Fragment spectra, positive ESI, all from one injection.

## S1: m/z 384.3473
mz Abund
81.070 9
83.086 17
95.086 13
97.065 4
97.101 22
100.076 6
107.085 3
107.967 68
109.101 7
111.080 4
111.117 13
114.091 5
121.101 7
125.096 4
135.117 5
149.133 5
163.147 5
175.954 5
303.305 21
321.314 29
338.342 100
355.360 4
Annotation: Formula: undetermined. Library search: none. Observed at 11.5 min.

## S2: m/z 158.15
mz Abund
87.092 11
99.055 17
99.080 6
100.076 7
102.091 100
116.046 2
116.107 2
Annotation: Formula: undetermined. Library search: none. Observed at 11.6 min.

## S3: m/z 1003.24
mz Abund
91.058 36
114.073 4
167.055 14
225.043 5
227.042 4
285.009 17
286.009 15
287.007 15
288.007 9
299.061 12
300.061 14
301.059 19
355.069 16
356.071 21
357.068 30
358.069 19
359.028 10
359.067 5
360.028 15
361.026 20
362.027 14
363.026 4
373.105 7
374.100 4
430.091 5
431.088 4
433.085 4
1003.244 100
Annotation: Formula: undetermined. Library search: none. Observed at 11.8 min.

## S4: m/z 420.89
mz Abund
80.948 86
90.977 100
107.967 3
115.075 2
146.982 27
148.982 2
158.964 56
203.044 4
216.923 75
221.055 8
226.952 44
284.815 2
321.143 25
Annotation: Reads as inorganic or metal-containing ion. Observed at 11.8 min.

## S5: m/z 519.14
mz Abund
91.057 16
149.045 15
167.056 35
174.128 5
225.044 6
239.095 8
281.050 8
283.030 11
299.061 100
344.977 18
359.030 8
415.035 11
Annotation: Reads as siloxane background ion. Observed at 11.8 min.

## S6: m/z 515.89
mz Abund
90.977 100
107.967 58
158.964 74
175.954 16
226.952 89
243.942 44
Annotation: Reads as inorganic or metal-containing ion. Observed at 11.9 min.

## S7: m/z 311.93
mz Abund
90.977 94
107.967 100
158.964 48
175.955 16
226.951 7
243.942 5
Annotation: Reads as inorganic or metal-containing ion. Observed at 12.0 min.

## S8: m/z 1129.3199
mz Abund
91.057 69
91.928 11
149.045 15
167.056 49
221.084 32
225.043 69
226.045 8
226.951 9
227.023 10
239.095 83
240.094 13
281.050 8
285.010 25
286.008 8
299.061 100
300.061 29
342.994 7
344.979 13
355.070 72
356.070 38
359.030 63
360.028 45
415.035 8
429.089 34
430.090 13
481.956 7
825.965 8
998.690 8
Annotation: Reads as siloxane background ion. Observed at 12.1 min.

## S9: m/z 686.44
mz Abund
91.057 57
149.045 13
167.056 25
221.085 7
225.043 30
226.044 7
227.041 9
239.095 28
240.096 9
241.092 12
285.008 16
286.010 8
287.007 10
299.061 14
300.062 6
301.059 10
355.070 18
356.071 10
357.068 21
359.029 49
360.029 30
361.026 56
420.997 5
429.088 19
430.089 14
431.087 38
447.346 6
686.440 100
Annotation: Formula: undetermined. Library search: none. Observed at 12.6 min.

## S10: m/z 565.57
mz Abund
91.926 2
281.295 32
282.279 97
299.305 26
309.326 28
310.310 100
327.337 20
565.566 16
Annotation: Formula: undetermined. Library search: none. Observed at 12.8 min.

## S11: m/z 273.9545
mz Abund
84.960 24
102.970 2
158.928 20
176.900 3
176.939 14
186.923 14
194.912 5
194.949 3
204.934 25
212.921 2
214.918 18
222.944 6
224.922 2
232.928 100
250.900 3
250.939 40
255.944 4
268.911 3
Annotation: Reads as inorganic or metal-containing ion. Observed at 13.2 min.

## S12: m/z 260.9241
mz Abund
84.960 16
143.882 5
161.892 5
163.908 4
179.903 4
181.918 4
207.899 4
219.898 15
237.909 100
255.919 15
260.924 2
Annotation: Reads as inorganic or metal-containing ion. Observed at 13.4 min.

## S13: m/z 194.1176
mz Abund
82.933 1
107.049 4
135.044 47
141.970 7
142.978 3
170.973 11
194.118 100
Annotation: Formula: undetermined. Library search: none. Observed at 14.2 min.

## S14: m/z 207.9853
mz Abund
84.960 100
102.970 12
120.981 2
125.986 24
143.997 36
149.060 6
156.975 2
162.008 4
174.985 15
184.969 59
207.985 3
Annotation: Reads as inorganic or metal-containing ion. Observed at 14.6 min.

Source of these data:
Mass spectrometer: Q Exactive
Run type: blank
Study: Coral Reef DOM - HRAMP
Keywords: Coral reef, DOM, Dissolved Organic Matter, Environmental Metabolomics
